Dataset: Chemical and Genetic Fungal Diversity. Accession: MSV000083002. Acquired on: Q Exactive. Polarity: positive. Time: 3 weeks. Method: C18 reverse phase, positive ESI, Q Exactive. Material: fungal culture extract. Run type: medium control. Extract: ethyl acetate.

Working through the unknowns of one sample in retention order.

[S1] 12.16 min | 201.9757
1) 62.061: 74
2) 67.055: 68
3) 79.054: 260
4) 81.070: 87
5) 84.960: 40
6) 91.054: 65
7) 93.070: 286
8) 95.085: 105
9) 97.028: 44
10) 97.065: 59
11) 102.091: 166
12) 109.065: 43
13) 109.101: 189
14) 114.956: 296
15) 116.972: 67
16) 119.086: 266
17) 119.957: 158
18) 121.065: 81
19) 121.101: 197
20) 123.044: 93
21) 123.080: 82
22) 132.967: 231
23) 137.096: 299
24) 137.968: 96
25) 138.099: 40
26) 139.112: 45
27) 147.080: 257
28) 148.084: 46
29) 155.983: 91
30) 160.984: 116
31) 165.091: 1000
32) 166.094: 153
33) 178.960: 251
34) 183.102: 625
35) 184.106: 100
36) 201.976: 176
Likely inorganic or metal-containing ion. A better scan would help confirm this.

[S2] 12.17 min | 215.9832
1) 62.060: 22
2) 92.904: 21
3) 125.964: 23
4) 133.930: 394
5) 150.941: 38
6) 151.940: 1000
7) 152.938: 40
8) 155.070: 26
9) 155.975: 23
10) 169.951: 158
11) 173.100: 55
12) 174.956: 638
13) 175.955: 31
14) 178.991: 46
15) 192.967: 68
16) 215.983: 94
Likely inorganic or metal-containing ion.

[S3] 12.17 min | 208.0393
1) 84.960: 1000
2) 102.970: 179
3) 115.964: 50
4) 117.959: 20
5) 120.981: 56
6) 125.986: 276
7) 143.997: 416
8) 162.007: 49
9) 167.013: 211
Probably not a sample metabolite as such: calcium adduct ion, CaC7H10N3O2+.

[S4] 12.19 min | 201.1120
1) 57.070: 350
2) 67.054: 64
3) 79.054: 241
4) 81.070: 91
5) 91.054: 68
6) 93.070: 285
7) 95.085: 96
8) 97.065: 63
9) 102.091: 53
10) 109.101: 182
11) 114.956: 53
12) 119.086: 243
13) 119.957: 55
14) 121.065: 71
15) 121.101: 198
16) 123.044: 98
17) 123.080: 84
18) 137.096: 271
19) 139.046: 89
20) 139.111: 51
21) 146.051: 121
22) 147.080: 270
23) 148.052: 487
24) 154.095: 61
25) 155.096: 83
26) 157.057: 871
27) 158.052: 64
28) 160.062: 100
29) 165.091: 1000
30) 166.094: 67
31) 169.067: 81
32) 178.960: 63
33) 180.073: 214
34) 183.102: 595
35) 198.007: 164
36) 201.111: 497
Likely formula C10H16O4 ([M+H]+, ion C10H17O4+).
Peaks: 201.111: C10H17O4+ precursor; 183.102: C10H15O3+ loss of H2O; 165.091: C10H13O2+ loss of 2 H2O; 147.080: C10H11O+ loss of 3 H2O; 139.111: C9H15O+ loss of CH2O3; 137.096: C9H13O+ loss of CH2O2 + H2O; 123.080: C8H11O+ loss of C2H6O3; 123.044: C7H7O2+ loss of C3H10O2; 121.101: C9H13+ loss of CH4O4; 121.065: C8H9O+ loss of C2H8O3; 119.086: C9H11+ loss of CH6O4; 109.101: C8H13+ loss of C2H4O4; 97.065: C6H9O+ loss of C4H8O3; 95.085: C7H11+ loss of C3H6O4; 93.070: C7H9+ loss of C3H8O4; 91.054: C7H7+ loss of C3H10O4; 81.070: C6H9+ loss of C4H8O4; 79.054: C6H7+ loss of C4H10O4; 67.054: C5H7+ loss of C5H10O4; 57.070: C4H9+ loss of C6H8O4

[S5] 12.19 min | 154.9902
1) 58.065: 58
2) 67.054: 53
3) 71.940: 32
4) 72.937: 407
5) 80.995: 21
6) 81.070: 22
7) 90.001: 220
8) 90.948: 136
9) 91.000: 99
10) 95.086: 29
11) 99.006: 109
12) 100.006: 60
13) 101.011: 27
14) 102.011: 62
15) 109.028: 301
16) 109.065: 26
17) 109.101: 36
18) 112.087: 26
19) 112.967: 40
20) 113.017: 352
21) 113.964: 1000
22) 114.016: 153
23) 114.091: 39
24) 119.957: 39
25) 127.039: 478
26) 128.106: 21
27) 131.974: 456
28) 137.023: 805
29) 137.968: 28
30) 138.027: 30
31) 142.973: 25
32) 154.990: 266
Probably not a sample metabolite as such: iron adduct ion, FeC4H7N2O+.

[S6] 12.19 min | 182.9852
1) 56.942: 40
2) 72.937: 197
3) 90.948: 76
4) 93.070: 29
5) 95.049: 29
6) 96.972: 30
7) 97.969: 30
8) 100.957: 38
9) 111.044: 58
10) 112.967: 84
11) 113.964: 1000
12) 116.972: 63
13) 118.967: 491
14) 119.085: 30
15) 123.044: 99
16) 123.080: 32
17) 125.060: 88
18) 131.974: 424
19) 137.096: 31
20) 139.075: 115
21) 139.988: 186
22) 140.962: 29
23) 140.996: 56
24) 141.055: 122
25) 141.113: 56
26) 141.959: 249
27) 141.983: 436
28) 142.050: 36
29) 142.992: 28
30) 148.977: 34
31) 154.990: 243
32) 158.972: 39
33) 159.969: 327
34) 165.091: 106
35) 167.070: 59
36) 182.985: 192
Likely inorganic or metal-containing ion.

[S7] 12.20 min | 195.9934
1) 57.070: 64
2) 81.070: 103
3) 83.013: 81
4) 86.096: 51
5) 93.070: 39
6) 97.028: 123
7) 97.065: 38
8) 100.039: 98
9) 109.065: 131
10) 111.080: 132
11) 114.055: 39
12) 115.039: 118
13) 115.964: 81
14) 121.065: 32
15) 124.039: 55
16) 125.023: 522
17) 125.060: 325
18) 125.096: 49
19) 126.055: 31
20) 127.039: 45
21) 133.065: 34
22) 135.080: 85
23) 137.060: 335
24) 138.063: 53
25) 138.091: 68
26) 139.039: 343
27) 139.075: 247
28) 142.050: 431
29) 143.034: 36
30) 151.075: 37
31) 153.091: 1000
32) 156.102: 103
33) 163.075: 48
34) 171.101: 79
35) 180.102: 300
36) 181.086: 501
Likely inorganic or metal-containing ion. A better scan would help confirm this.

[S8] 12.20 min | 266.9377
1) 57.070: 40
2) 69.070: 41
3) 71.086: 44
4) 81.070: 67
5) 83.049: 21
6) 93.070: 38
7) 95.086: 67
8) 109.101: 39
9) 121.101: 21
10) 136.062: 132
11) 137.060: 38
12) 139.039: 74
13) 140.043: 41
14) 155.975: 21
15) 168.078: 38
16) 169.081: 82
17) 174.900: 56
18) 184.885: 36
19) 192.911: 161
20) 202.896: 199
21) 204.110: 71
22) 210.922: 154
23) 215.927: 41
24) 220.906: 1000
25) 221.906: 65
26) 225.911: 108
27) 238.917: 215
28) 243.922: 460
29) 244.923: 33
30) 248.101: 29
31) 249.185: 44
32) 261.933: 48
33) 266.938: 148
Likely inorganic or metal-containing ion.

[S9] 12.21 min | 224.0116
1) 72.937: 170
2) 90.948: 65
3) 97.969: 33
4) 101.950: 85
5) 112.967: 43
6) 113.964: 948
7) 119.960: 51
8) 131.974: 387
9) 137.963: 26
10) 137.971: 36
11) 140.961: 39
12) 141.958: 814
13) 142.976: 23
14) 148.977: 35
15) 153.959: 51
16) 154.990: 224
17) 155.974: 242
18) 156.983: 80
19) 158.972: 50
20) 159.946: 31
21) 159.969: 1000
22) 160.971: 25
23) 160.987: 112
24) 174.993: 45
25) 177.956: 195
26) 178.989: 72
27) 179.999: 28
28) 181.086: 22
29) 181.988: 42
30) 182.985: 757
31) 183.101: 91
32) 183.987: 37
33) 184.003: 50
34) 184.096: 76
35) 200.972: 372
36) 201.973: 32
Likely inorganic or metal-containing ion.

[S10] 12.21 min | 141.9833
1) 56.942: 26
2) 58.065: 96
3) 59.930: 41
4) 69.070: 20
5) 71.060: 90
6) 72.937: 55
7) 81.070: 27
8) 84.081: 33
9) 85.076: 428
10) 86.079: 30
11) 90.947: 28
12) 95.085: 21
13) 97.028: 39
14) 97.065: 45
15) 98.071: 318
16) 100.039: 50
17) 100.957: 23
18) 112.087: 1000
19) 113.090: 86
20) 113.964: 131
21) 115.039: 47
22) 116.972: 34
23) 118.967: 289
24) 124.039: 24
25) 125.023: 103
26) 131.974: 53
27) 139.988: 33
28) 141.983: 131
Likely inorganic or metal-containing ion. A better scan would help confirm this.

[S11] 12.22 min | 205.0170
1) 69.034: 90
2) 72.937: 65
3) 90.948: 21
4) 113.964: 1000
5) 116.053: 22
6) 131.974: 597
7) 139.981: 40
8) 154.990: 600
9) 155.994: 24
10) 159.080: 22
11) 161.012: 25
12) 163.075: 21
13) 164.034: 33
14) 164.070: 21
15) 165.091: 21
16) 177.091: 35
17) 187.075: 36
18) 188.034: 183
Probably not a sample metabolite as such: iron adduct ion, FeC7H9N4+.

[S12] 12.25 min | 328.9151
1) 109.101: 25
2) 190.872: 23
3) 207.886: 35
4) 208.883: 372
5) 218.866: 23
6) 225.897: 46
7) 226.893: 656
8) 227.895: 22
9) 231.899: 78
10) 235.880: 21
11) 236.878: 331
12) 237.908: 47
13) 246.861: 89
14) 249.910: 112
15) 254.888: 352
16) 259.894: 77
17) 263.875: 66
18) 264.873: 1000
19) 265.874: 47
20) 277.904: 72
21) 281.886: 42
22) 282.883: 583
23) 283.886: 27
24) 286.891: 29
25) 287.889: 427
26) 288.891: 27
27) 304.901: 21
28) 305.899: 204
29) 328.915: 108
Likely inorganic or metal-containing ion.

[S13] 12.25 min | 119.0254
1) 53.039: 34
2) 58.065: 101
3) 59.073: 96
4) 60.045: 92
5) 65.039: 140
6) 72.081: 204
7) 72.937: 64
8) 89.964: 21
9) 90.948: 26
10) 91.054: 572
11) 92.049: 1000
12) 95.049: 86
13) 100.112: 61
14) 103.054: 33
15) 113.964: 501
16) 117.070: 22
No confident formula. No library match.

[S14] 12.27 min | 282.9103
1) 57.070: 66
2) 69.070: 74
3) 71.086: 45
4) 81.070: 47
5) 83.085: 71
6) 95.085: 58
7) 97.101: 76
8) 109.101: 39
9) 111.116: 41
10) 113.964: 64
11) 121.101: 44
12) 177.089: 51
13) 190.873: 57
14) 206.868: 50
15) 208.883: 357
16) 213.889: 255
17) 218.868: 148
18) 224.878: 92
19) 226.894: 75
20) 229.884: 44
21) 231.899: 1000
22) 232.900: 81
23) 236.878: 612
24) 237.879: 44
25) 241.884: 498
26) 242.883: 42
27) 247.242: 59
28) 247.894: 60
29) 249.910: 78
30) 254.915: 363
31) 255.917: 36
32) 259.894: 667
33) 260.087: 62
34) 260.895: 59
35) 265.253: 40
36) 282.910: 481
Likely inorganic or metal-containing ion.

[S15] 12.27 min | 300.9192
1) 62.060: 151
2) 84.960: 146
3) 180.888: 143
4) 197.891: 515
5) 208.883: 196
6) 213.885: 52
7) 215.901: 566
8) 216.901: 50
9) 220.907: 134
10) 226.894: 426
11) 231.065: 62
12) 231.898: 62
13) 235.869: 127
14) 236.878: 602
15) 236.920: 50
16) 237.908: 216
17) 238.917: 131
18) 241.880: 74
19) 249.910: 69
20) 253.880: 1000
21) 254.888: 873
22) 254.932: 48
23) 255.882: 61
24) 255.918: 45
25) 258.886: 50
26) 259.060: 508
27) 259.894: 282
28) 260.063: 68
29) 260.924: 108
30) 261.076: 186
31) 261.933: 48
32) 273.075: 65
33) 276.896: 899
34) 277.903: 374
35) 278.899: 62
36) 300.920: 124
Likely inorganic or metal-containing ion.

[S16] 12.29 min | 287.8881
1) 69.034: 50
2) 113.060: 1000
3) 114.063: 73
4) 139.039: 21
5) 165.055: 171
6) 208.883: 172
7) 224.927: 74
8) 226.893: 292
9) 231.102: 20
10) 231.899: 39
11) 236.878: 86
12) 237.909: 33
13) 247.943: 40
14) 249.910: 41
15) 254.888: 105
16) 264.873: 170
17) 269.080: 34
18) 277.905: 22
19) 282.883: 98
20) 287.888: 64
Likely inorganic or metal-containing ion.
